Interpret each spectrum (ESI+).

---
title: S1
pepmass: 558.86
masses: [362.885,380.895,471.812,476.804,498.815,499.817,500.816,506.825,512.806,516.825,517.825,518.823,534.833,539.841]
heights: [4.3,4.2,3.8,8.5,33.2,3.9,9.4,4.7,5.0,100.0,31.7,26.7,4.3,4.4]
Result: Reads as inorganic or metal-containing ion. Estimated probability 0.65. RT 2.4 min.

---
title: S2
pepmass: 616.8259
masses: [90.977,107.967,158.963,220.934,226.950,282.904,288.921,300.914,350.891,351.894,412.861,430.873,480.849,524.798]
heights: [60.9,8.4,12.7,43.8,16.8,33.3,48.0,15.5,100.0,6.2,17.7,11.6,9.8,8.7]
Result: Reads as inorganic or metal-containing ion. Estimated probability 0.80. RT 2.4 min.

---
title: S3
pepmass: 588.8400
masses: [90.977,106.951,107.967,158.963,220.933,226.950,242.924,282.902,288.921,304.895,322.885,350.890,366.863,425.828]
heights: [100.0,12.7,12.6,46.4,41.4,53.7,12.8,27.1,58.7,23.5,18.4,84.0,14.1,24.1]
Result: Reads as inorganic or metal-containing ion. Estimated probability 0.65. RT 2.5 min.

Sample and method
Organism: Nostoc punctiforme
Acquired on: Q Exactive
Preparation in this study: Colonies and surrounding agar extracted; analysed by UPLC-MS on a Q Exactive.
Extract: colony and surrounding agar
Genotype: pks2 knockout
Strain: ATCC 29133 (PCC 73102)
Project: Nostoc punctiforme ATCC 29133
